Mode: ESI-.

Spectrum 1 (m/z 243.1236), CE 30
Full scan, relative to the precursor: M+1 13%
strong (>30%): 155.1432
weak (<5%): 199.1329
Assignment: The ion is C12H19O5-. (p = 0.98). RT = 51 s.
Peak assignments: 155.1432 C10H19O- (loss of C2O4); 199.1329 C11H19O3- (loss of CO2)

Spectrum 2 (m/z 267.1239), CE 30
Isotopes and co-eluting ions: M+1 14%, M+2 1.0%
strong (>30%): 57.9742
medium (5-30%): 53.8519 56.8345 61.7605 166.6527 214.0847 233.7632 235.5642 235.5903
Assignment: Tentative composition C14H19O5-. Much of the strong signal is not assigned to this ion. RT = 60 s

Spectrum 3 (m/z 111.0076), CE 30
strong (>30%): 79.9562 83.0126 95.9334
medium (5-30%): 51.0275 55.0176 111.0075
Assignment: Precursor loses CO to 83.0126. Fragments with one fitting formula: 83.0126 C4H3O2-, 55.0176 C3H3O-. Formula: undetermined. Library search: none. The spectrum may be mixed. RT = 110 s

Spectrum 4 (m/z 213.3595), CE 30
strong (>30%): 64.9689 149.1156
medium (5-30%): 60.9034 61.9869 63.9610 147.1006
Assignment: Reads as inorganic or metal-containing ion. This scan alone may not settle the call. (p = 0.77). RT = 130 s

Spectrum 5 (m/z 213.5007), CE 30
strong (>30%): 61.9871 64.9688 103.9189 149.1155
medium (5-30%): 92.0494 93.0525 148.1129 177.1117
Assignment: Formula: undetermined. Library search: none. RT = 132 s

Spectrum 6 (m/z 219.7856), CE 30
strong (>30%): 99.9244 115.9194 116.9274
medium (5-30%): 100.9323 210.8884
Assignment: Reads as inorganic or metal-containing ion. (p = 0.65). RT = 145 s

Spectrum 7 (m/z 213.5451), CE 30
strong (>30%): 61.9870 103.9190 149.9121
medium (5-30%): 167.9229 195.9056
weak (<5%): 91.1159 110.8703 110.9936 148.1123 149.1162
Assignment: Reads as inorganic or metal-containing ion. (p = 0.80). RT = 170 s

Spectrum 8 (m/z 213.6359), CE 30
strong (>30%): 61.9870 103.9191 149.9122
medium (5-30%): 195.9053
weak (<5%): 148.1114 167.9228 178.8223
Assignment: Reads as inorganic or metal-containing ion. (p = 0.80). RT = 171 s

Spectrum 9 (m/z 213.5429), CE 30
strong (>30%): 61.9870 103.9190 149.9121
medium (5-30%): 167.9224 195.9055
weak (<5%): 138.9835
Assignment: Reads as inorganic or metal-containing ion. (p = 0.65). RT = 181 s

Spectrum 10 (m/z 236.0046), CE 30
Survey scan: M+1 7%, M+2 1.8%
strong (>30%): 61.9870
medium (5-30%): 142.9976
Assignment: Formula candidates: C6H6NO9- (score 0.70, explains 86%); C7H10NO4S2- (score 0.30, explains 86%). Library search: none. RT = 339 s

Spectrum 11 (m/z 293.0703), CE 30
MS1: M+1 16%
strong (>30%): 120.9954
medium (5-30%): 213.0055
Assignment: Formula candidates: C11H17O7S- (score 0.77, explains 94%). Top candidate: [M-H]- of C11H18O7S. Under C11H17O7S-: main product ions: 213.0055 C5H9O7S-, 120.9954 C3H5O3S-. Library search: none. RT = 368 s

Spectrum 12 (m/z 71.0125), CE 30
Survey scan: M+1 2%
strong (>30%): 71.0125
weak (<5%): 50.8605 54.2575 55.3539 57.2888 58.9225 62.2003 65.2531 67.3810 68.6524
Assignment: Reads as inorganic or metal-containing ion. (p = 0.65). RT = 433 s

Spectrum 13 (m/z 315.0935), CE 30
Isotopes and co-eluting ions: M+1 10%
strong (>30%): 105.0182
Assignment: Tentative composition C10H19O11-. (p = 0.82). RT = 462 s.
Peak assignments: 105.0182 C3H5O4-

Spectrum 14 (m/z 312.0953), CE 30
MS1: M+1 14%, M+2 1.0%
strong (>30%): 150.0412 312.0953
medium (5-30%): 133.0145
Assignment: Precursor loses C6H10O5 to 150.0412. Formula: undetermined. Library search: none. RT = 494 s

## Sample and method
Species: Arabidopsis thaliana
Mass spectrometer: Thermo Q Exactive HF hybrid Orbitrap
Sample metadata: method: HILIC amide, negative mode; material: plant tissue
Data set: Arabidopsis Nit1 knockout metabolomics
Accession: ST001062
